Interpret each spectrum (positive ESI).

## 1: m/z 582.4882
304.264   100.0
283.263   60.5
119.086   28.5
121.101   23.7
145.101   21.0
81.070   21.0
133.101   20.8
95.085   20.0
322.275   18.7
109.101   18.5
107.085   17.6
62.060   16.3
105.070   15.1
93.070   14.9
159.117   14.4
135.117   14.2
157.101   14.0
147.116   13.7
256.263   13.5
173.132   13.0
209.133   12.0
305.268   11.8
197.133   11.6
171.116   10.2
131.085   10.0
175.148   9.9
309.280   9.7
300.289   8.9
Ranked ion formulas (unconfirmed): C38H64NO3+ (100% of fragment height). Assuming C38H64NO3+: main product ions: 322.275 C20H36NO2+, 304.264 C20H34NO+, 300.289 C18H38NO2+, 283.263 C18H35O2+, 256.263 C16H34NO+, 209.133 C16H17+, 197.133 C15H17+, 175.148 C13H19+, 173.132 C13H17+, 171.116 C13H15+, 159.117 C12H15+, 157.101 C12H13+, 147.116 C11H15+, 145.101 C11H13+, 135.117 C10H15+, 133.101 C10H13+, 131.085 C10H11+, 121.101 C9H13+, 119.086 C9H11+, 109.101 C8H13+, 107.085 C8H11+, 105.070 C8H9+, 95.085 C7H11+, 93.070 C7H9+, 81.070 C6H9+, 62.060 C2H8NO+. The spectrum may be mixed. RT 5.2 min. Collision energy 30.

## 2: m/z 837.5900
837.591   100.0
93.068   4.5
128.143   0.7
C42H86NaO14+; most likely C42H86O14 as [M+Na]+. No structure assigned. Likely class: Organooxygen compounds. Another ion of the same compound would help confirm this. RT 5.2 min. Collision energy 30.

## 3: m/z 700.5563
89.060   100.0 <C4H9O2+>
133.086   60.2 <C6H13O3+>
177.112   20.7 <C8H17O4+>
683.529   17.5 <C36H75O11+>
700.555   16.8 <C36H78NO11+ (precursor)>
85.101   16.5 <C6H13+>
87.044   8.8 <C4H7O2+>
117.091   8.6 <C6H13O2+>
97.101   7.5 <C7H13+>
313.311   7.4 <C20H41O2+>
357.335   5.4 <C22H45O3+>
83.086   4.9 <C6H11+>
221.139   4.7 <C10H21O5+>
459.282   4.0
684.531   4.0
111.117   3.6
131.071   3.5
90.063   3.2
265.163   2.7
99.117   2.6
269.284   2.4
134.089   1.9
309.191   1.7
125.132   1.6
161.117   1.6
175.096   1.5
95.085   1.2
639.508   1.2
[M+NH4]+ of C36H74O11; a weak lead is CCCCCCCCCCCCCCCCOCCOCCOCCOCCOCCOCCOCCOCCOCCOCCO or something close to it. Likely class: Organooxygen compounds. RT 5.2 min. Collision energy 30.
Ranked candidates for C36H74O11 [M+NH4]+: CCCCCCCCCCCCCCCCOCCOCCOCCOCCOCCOCCOCCOCCOCCOCCO, p=51% | something else, p=49%

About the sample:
Organism or sample type: Medicago sativa (alfalfa silage)
Instrument: Thermo Orbitrap Exploris 120
Sample metadata: material: alfalfa silage; treatment: no inoculation (water spray control); method: positive mode; sample source: CK Silage; chromatography: Reversed phase; Phenomenex Kinetex HILIC (50 x 2.1 mm, 2.6 μm)
Dataset: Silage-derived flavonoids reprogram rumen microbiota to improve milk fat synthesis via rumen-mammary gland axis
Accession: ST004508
